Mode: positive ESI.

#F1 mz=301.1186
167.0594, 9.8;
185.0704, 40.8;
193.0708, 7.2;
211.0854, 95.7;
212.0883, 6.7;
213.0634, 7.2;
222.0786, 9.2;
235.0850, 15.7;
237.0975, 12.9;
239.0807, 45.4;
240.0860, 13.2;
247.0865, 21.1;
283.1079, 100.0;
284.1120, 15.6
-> [M+H]+ of C16H16N2O4; best candidate, uncertain: 3,4,5-trihydroxy-1-(9H-pyrido[3,4-b]indol-1-yl)pentan-1-one, O=C(CC(O)C(O)CO)c1nccc2c1[nH]c1ccccc12. Class: Harmala alkaloids. It comes off at 2.6 min.
Assigned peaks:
- m/z 167.0594 C11H7N2+ loss of C5H10O4
- m/z 185.0704 C11H9N2O+ loss of C5H8O3
- m/z 211.0854 C13H11N2O+ loss of C3H6O3
- m/z 235.0850 C15H11N2O+ loss of CH6O3
- m/z 239.0807 C14H11N2O2+ loss of C2H6O2
- m/z 247.0865 C16H11N2O+ loss of 3 H2O
- m/z 283.1079 C16H15N2O3+ loss of H2O
Candidates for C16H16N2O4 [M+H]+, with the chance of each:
- 3,4,5-trihydroxy-1-(9H-pyrido[3,4-b]indol-1-yl)pentan-1-one, O=C(CC(O)C(O)CO)c1nccc2c1[nH]c1ccccc12 (60%)
- 3,4,5-trihydroxy-2-(9H-pyrido[3,4-b]indol-1-yl)pentanal, O=CC(c1nccc2c1[nH]c1ccccc12)C(O)C(O)CO (3%)
- something else (37%)

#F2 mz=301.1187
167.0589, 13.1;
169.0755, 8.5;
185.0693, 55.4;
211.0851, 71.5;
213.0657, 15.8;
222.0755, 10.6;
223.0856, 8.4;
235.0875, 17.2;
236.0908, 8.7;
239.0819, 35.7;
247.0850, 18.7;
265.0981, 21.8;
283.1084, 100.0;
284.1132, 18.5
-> [M+H]+ of C16H16N2O4; best candidate, uncertain: 3,4,5-trihydroxy-1-(9H-pyrido[3,4-b]indol-1-yl)pentan-1-one, O=C(CC(O)C(O)CO)c1nccc2c1[nH]c1ccccc12. Class: Harmala alkaloids. It comes off at 2.7 min.
Assigned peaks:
- m/z 167.0589 C11H7N2+ loss of C5H10O4
- m/z 169.0755 C11H9N2+ loss of C5H8O4
- m/z 185.0693 C11H9N2O+ loss of C5H8O3
- m/z 211.0851 C13H11N2O+ loss of C3H6O3
- m/z 213.0657 C12H9N2O2+ loss of C4H8O2
- m/z 222.0755 C11H12NO4+ loss of C5H5N
- m/z 223.0856 C14H11N2O+ loss of C2H6O3
- m/z 235.0875 C15H11N2O+ loss of CH6O3
- m/z 236.0908 C12H14NO4+ loss of C4H3N
- m/z 239.0819 C14H11N2O2+ loss of C2H6O2
- m/z 247.0850 C16H11N2O+ loss of 3 H2O
- m/z 265.0981 C16H13N2O2+ loss of 2 H2O
- m/z 283.1084 C16H15N2O3+ loss of H2O
Candidates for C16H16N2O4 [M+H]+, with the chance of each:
- 3,4,5-trihydroxy-1-(9H-pyrido[3,4-b]indol-1-yl)pentan-1-one, O=C(CC(O)C(O)CO)c1nccc2c1[nH]c1ccccc12 (53%)
- something else (47%)

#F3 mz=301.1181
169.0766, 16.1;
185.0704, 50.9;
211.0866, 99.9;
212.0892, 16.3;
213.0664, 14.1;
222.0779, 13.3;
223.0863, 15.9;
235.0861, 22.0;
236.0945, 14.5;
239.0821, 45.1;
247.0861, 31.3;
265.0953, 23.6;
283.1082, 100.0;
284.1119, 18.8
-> [M+H]+ of C16H16N2O4; best candidate, uncertain: 3,4,5-trihydroxy-1-(9H-pyrido[3,4-b]indol-1-yl)pentan-1-one, O=C(CC(O)C(O)CO)c1nccc2c1[nH]c1ccccc12. Class: Harmala alkaloids. It comes off at 2.7 min.
Assigned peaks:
- m/z 169.0766 C11H9N2+ loss of C5H8O4
- m/z 185.0704 C11H9N2O+ loss of C5H8O3
- m/z 211.0866 C13H11N2O+ loss of C3H6O3
- m/z 213.0664 C12H9N2O2+ loss of C4H8O2
- m/z 223.0863 C14H11N2O+ loss of C2H6O3
- m/z 235.0861 C15H11N2O+ loss of CH6O3
- m/z 239.0821 C14H11N2O2+ loss of C2H6O2
- m/z 247.0861 C16H11N2O+ loss of 3 H2O
- m/z 265.0953 C16H13N2O2+ loss of 2 H2O
- m/z 283.1082 C16H15N2O3+ loss of H2O
Candidates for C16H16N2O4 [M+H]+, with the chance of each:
- 3,4,5-trihydroxy-1-(9H-pyrido[3,4-b]indol-1-yl)pentan-1-one, O=C(CC(O)C(O)CO)c1nccc2c1[nH]c1ccccc12 (53%)
- something else (47%)

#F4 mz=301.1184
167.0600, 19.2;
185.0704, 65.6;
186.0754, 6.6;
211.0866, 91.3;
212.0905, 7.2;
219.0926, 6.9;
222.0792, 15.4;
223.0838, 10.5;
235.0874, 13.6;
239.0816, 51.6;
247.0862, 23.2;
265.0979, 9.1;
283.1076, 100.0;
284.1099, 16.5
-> [M+H]+ of C16H16N2O4; best candidate, uncertain: 3,4,5-trihydroxy-1-(9H-pyrido[3,4-b]indol-1-yl)pentan-1-one, O=C(CC(O)C(O)CO)c1nccc2c1[nH]c1ccccc12. Class: Harmala alkaloids. It comes off at 2.8 min.
Assigned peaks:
- m/z 167.0600 C11H7N2+ loss of C5H10O4
- m/z 185.0704 C11H9N2O+ loss of C5H8O3
- m/z 211.0866 C13H11N2O+ loss of C3H6O3
- m/z 219.0926 C15H11N2+ loss of CH6O4
- m/z 235.0874 C15H11N2O+ loss of CH6O3
- m/z 239.0816 C14H11N2O2+ loss of C2H6O2
- m/z 247.0862 C16H11N2O+ loss of 3 H2O
- m/z 265.0979 C16H13N2O2+ loss of 2 H2O
- m/z 283.1076 C16H15N2O3+ loss of H2O
Candidates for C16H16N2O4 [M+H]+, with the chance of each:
- 3,4,5-trihydroxy-1-(9H-pyrido[3,4-b]indol-1-yl)pentan-1-one, O=C(CC(O)C(O)CO)c1nccc2c1[nH]c1ccccc12 (61%)
- 3,4,5-trihydroxy-2-(9H-pyrido[3,4-b]indol-1-yl)pentanal, O=CC(c1nccc2c1[nH]c1ccccc12)C(O)C(O)CO (3%)
- something else (36%)

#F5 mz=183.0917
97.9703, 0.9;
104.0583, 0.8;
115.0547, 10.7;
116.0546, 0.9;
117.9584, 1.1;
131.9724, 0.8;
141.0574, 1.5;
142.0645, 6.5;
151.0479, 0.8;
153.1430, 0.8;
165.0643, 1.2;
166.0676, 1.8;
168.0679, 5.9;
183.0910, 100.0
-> The ion is C12H11N2+. Class: Harmala alkaloids. A better scan would help confirm this. It comes off at 2.8 min.
Assigned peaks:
- m/z 115.0547 C9H7+ loss of C3H4N2
- m/z 142.0645 C10H8N+ loss of C2H3N
- m/z 183.0910 C12H11N2+ (precursor)

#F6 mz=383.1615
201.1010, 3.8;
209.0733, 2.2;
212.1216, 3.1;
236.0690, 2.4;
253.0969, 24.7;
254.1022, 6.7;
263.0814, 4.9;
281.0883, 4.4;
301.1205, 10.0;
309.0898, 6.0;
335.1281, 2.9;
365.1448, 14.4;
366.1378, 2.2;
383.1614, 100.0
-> Likely formula C16H28N2O5S ([M+Na]+, ion C16H28N2NaO5S+). Class: Fatty Acyls. A better scan would help confirm this. It comes off at 3.7 min.
Assigned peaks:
- m/z 209.0733 C10H13N2OS+ loss of C6H15NaO4
- m/z 253.0969 C10H18N2NaO2S+ loss of C6H10O3
- m/z 263.0814 C11H16N2NaO2S+ loss of C5H12O3
- m/z 309.0898 C12H18N2NaO4S+ loss of C4H10O
- m/z 383.1614 C16H28N2NaO5S+ (precursor)
Candidates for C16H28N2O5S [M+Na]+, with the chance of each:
- CC(C)=CC(=O)SCCNC(=O)CCNC(=O)C(O)C(C)(C)CO (17%)
- something else (83%)

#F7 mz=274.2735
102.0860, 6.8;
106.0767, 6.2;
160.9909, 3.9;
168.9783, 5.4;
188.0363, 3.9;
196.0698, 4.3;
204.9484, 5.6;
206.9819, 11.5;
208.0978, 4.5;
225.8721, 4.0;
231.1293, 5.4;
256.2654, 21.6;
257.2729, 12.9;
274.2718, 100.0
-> Ion formula probably C16H36NO2+. It comes off at 4.9 min.

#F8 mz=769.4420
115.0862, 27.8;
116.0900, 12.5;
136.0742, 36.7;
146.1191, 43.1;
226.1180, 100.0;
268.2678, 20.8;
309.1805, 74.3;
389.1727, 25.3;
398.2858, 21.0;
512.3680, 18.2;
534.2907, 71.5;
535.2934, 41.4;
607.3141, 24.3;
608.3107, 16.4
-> Low-mass fragments fit 115.0862 C5H11N2O+. No confident formula. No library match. It comes off at 5.7 min.

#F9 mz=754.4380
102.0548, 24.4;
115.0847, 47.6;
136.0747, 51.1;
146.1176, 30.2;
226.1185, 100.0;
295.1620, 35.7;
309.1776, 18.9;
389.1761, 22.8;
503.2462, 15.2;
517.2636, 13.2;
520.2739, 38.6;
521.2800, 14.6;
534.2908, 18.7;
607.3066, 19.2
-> Low-mass fragments fit 102.0548 C4H8NO2+. No confident formula. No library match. It comes off at 5.9 min.

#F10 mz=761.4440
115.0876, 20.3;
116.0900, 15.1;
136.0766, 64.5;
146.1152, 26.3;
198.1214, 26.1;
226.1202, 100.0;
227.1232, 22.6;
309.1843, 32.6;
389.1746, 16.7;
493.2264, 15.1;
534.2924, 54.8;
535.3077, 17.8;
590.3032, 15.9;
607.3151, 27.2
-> Low-mass fragments fit 136.0766 C8H10NO+, 115.0876 C5H11N2O+. Often a marker: 136.0766 (tyrosine immonium); isomers are possible. No confident formula. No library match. It comes off at 6.0 min.

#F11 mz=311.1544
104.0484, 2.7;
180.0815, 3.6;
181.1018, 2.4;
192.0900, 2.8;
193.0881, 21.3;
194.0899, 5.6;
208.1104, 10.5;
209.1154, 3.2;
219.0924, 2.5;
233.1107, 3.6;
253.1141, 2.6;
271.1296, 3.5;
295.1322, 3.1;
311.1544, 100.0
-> Likely formula C22H18N2 ([M+H]+, ion C22H19N2+). It comes off at 6.7 min.
Assigned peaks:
- m/z 104.0484 C7H6N+
- m/z 180.0815 C13H10N+ loss of C9H9N
- m/z 181.1018 C14H13+ loss of C8H6N2
- m/z 208.1104 C15H14N+ loss of C7H5N
- m/z 219.0924 C15H11N2+ loss of C7H8
- m/z 311.1544 C22H19N2+ (precursor)

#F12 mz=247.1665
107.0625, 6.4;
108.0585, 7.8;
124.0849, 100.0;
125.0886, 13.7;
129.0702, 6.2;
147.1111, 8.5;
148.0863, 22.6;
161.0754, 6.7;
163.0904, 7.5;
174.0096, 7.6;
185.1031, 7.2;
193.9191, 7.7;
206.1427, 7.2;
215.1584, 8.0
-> Ion formula probably C12H19N6+. A better scan would help confirm this. Some main peaks are unassigned, so the spectrum may be mixed. It comes off at 8.1 min.

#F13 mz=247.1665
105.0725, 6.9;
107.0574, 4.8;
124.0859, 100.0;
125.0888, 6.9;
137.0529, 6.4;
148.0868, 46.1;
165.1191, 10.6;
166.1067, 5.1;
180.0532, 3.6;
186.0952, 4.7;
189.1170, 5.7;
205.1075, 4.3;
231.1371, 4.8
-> Ion formula probably C12H19N6+. A better scan would help confirm this. It comes off at 8.6 min.
Assigned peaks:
- m/z 124.0859 C6H10N3+ loss of C6H9N3
- m/z 148.0868 C8H10N3+ loss of C4H9N3

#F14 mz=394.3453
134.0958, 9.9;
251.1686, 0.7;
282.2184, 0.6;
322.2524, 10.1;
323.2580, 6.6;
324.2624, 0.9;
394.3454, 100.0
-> [M+H]+ of C28H43N; best candidate, uncertain: DODPA, CC(C)(C)CC(C)(C)c1ccc(Nc2ccc(C(C)(C)CC(C)(C)C)cc2)cc1. Class: Benzene and substituted derivatives. It comes off at 9.0 min.
Assigned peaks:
- m/z 134.0958 C9H12N+
- m/z 322.2524 C23H32N+ loss of C5H12
- m/z 394.3454 C28H44N+ (precursor)
Candidates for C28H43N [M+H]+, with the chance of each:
- DODPA, CC(C)(C)CC(C)(C)c1ccc(Nc2ccc(C(C)(C)CC(C)(C)C)cc2)cc1 (69%)
- CCCCCC(C)(C)c1ccc(Nc2ccc(C(C)(C)CCCCC)cc2)cc1 (12%)
- CCC(C)(C)C(C)(C)c1ccc(Nc2ccc(C(C)(C)C(C)(C)CC)cc2)cc1 (4%)
- something else (15%)

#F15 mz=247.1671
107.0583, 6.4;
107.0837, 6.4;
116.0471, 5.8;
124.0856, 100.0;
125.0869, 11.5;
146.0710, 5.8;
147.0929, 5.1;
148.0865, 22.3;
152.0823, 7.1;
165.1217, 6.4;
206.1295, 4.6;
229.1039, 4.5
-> Ion formula probably C12H19N6+. This spectrum alone may not be enough to confirm it. It comes off at 9.2 min.
Assigned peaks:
- m/z 124.0856 C6H10N3+ loss of C6H9N3
- m/z 146.0710 C8H8N3+ loss of C4H11N3
- m/z 148.0865 C8H10N3+ loss of C4H9N3

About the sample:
Source: Actinomycetes
Project: T ISH SEVEN STRAIN MODELLING
MassIVE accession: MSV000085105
